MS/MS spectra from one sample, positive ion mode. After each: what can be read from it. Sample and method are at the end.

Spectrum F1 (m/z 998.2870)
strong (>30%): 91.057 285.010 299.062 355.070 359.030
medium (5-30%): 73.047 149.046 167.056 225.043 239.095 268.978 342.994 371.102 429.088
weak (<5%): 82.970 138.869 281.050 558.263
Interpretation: Reads as siloxane background ion. Estimated probability 0.95. It comes off at 3.6 min.

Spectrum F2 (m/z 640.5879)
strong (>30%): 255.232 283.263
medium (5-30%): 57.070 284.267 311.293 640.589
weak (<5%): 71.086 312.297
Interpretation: Best ion formula, uncertain: C39H78NO5+. It comes off at 3.6 min.
Fragment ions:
640.589 C39H78NO5+ precursor
283.263 C18H35O2+
255.232 C16H31O2+
57.070 C4H9+

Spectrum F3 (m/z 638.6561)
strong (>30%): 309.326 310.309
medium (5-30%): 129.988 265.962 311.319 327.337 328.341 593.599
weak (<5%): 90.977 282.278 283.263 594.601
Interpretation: Tentative formulas, best first: C40H84N3O2+ 0.41. Precursor loses C2H7N to 593.599. It comes off at 3.9 min.

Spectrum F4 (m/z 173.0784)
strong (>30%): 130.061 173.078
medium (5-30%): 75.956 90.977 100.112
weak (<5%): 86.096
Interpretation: No confident match or formula. It comes off at 4.1 min.

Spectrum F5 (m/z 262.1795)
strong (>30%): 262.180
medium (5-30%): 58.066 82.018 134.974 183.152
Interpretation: Best ion formula, uncertain: C16H24NO2+. Estimated probability 0.79. It comes off at 4.4 min.
Fragment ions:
262.180 C16H24NO2+ precursor
58.066 C3H8N+
Possible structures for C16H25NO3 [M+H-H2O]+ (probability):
Axomadol, COc1cccc(C2(O)CC(O)CCC2CN(C)C)c1 0.30
something else 0.70

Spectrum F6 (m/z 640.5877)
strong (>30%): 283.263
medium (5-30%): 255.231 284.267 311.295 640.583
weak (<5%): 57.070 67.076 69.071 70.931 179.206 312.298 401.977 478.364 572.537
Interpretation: Best ion formula, uncertain: C39H78NO5+. It comes off at 4.4 min.
Fragment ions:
640.583 C39H78NO5+ precursor
311.295 C20H39O2+
283.263 C18H35O2+
255.231 C16H31O2+

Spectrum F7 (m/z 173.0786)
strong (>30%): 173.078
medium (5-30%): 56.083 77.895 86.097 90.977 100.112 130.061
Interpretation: Unknown. It comes off at 4.5 min.

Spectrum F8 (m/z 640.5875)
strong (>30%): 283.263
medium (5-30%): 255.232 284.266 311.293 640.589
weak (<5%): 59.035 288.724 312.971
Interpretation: Best ion formula, uncertain: C39H78NO5+. It comes off at 5.7 min.
Fragment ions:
640.589 C39H78NO5+ precursor
283.263 C18H35O2+
255.232 C16H31O2+

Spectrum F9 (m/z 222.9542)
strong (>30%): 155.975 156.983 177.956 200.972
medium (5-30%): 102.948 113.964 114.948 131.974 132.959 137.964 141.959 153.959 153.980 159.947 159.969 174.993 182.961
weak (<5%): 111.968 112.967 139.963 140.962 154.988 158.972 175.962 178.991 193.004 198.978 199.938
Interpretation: Reads as inorganic or metal-containing ion. Estimated probability 0.80. It comes off at 5.9 min.

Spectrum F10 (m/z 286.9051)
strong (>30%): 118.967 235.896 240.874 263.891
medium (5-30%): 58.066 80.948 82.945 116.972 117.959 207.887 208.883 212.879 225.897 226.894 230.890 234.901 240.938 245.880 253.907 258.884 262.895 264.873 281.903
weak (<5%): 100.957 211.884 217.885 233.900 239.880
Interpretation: Reads as inorganic or metal-containing ion. Estimated probability 0.80. It comes off at 5.9 min.

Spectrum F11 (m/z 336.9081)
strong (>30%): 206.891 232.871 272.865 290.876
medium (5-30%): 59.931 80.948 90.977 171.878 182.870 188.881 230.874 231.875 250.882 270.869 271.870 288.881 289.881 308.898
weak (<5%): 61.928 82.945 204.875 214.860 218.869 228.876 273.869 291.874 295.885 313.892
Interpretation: Reads as inorganic or metal-containing ion. Estimated probability 0.80. It comes off at 6.0 min.

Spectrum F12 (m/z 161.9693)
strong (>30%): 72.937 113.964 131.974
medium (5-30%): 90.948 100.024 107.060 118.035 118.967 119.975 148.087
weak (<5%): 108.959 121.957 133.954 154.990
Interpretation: Reads as inorganic or metal-containing ion. Estimated probability 0.80. It comes off at 6.0 min.

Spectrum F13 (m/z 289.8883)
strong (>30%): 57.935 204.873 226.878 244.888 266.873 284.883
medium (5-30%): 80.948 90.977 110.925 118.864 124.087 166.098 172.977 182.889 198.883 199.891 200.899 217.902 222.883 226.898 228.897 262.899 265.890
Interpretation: Reads as inorganic or metal-containing ion. Estimated probability 0.80. It comes off at 6.0 min.

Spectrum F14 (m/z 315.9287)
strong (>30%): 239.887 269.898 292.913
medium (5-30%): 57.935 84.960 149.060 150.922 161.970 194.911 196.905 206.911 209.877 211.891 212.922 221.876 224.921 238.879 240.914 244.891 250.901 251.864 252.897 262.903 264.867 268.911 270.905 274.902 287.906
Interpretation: Reads as inorganic or metal-containing ion. Estimated probability 0.80. It comes off at 6.0 min.

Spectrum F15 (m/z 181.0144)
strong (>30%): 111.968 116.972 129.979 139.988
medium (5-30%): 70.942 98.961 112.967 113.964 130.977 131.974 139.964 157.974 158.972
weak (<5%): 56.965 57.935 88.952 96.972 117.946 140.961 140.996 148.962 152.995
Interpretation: Reads as inorganic or metal-containing ion. Estimated probability 0.80. It comes off at 6.0 min.

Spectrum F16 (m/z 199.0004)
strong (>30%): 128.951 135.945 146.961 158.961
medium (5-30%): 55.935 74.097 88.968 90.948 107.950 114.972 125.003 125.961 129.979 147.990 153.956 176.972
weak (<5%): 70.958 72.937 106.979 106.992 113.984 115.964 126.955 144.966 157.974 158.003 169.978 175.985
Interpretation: Reads as inorganic or metal-containing ion. Estimated probability 0.80. It comes off at 6.4 min.
